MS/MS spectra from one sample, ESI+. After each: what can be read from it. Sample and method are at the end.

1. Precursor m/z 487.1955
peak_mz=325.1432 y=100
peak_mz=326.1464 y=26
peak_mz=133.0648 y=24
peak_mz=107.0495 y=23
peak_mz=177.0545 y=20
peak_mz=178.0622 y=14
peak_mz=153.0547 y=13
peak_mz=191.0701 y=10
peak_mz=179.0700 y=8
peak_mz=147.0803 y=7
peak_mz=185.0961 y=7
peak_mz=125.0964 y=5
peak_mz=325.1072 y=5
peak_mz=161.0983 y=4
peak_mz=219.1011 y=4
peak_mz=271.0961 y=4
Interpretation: Ion formula probably C26H31O9+. This scan alone may not settle the call. It comes off at 3.7 min.
Peaks: 107.0495: C7H7O+; 133.0648: C9H9O+; 147.0803: C10H11O+; 153.0547: C8H9O3+; 177.0545: C10H9O3+; 178.0622: C10H10O3+•; 179.0700: C10H11O3+; 185.0961: C13H13O+; 191.0701: C11H11O3+; 219.1011: C13H15O3+; 271.0961: C16H15O4+; 325.1072: C19H17O5+; 325.1432: C20H21O4+

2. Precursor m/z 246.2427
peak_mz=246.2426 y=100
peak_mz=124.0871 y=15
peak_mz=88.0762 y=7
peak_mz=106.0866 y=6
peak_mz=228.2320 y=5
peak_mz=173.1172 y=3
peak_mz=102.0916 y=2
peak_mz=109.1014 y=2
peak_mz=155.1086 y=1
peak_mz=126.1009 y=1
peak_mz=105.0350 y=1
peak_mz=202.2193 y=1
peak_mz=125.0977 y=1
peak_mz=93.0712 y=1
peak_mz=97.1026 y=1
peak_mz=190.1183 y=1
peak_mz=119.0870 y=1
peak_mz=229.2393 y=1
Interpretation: Composition C14H32NO2+; not identified further. It comes off at 3.7 min.
Peaks: 109.1014: C8H13+; 228.2320: C14H30NO+ (H2O lost); 246.2426: C14H32NO2+ (precursor)

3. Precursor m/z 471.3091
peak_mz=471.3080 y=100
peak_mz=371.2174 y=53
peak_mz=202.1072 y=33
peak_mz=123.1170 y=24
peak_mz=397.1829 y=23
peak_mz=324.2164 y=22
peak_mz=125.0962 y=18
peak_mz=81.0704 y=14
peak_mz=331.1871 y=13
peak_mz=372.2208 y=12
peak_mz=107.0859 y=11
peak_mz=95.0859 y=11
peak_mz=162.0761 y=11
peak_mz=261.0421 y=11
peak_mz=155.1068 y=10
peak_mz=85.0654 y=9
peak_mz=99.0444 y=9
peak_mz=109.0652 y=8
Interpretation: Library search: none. No formula scored well. Fragments with one fitting formula: 155.1068 C9H15O2+, 123.1170 C9H15+, 109.0652 C7H9O+, 107.0859 C8H11+, 99.0444 C5H7O2+, 95.0859 C7H11+, 85.0654 C5H9O+, 81.0704 C6H9+. It comes off at 3.7 min.

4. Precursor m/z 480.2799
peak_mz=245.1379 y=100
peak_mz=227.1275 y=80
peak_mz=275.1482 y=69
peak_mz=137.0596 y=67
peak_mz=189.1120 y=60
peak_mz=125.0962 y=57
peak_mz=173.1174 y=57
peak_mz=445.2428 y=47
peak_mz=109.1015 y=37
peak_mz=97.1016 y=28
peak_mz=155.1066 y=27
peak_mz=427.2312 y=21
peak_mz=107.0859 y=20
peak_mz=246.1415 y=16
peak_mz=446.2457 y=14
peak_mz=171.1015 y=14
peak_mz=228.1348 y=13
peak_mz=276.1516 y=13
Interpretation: Ion formula probably C22H42NO10+. It comes off at 3.7 min.
Peaks: 97.1016: C7H13+; 107.0859: C8H11+; 109.1015: C8H13+; 137.0596: C8H9O2+; 155.1066: C9H15O2+; 171.1015: C9H15O3+; 173.1174: C9H17O3+; 189.1120: C9H17O4+; 227.1275: C12H19O4+; 245.1379: C12H21O5+; 275.1482: C13H23O6+; 427.2312: C22H35O8+ (2 H2O + NH3 lost); 445.2428: C22H37O9+ (H2O + NH3 lost)

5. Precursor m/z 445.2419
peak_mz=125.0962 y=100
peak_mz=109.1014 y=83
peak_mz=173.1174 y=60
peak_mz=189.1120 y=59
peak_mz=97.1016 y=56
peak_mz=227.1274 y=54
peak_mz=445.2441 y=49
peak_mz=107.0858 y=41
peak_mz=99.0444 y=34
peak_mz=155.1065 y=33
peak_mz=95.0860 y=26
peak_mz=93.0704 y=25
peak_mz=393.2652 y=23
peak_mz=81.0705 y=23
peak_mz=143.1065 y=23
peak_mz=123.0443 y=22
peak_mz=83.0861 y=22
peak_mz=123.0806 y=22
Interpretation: C22H37O9+; most likely C22H36O9 as [M+H]+. No structure assigned. It comes off at 3.7 min.
Peaks: 81.0705: C6H9+; 83.0861: C6H11+; 93.0704: C7H9+; 95.0860: C7H11+; 97.1016: C7H13+; 99.0444: C5H7O2+; 107.0858: C8H11+; 109.1014: C8H13+; 123.0443: C7H7O2+; 143.1065: C8H15O2+; 155.1065: C9H15O2+; 173.1174: C9H17O3+; 189.1120: C9H17O4+; 227.1274: C12H19O4+; 445.2441: C22H37O9+ (precursor)

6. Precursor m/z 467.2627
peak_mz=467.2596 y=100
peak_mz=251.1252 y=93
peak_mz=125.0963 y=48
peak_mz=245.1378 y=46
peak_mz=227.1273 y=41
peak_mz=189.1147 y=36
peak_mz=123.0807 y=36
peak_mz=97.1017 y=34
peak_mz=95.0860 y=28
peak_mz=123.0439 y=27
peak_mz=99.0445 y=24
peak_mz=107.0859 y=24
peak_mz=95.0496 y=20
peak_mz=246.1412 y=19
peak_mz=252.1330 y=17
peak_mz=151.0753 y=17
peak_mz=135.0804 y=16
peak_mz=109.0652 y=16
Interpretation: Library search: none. Tentative formulas, best first: C24H36N4NaO4+ 0.08. Fragments with one fitting formula: 135.0804 C9H11O+, 123.0439 C7H7O2+, 109.0652 C7H9O+, 107.0859 C8H11+, 99.0445 C5H7O2+, 97.1017 C7H13+, 95.0860 C7H11+, 95.0496 C6H7O+. It comes off at 3.7 min.

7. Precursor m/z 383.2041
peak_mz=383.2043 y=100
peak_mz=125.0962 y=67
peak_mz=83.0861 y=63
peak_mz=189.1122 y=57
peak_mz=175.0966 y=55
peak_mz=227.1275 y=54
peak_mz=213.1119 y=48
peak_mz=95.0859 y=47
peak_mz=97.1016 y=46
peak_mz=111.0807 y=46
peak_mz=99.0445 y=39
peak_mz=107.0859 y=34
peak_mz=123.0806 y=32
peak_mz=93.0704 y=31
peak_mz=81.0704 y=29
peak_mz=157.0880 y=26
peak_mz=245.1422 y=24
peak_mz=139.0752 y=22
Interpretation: Ion formula probably C18H32NaO7+. Another ion of the same compound would help confirm this. It comes off at 3.7 min.
Peaks: 81.0704: C6H9+; 83.0861: C6H11+; 93.0704: C7H9+; 95.0859: C7H11+; 97.1016: C7H13+; 99.0445: C5H7O2+; 107.0859: C8H11+; 111.0807: C7H11O+; 139.0752: C8H11O2+; 175.0966: C8H15O4+; 189.1122: C9H17O4+; 213.1119: C11H17O4+; 227.1275: C12H19O4+; 383.2043: C18H32NaO7+ (precursor)

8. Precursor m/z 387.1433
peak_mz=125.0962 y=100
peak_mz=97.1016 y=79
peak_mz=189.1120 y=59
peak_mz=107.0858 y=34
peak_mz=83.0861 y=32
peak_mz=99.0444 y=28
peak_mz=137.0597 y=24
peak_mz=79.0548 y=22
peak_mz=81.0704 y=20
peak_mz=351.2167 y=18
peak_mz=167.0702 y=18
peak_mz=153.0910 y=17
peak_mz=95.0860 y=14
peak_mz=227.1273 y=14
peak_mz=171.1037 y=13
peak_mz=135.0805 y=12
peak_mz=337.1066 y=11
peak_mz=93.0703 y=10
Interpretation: Ion formula probably C21H23O7+. This scan alone may not settle the call. It comes off at 3.8 min.
Peaks: 79.0548: C6H7+; 81.0704: C6H9+; 83.0861: C6H11+; 93.0703: C7H9+; 95.0860: C7H11+; 97.1016: C7H13+; 99.0444: C5H7O2+; 107.0858: C8H11+; 135.0805: C9H11O+; 137.0597: C8H9O2+; 153.0910: C9H13O2+; 167.0702: C9H11O3+; 189.1120: C9H17O4+; 337.1066: C20H17O5+ (CH6O2 lost)

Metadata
Listed for the study as a whole: Homo sapiens, environmental samples
Mass spectrometer: Orbitrap (Q-Exactive)
Preparation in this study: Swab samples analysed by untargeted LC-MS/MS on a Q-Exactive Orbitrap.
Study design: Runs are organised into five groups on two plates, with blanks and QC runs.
Material: swab
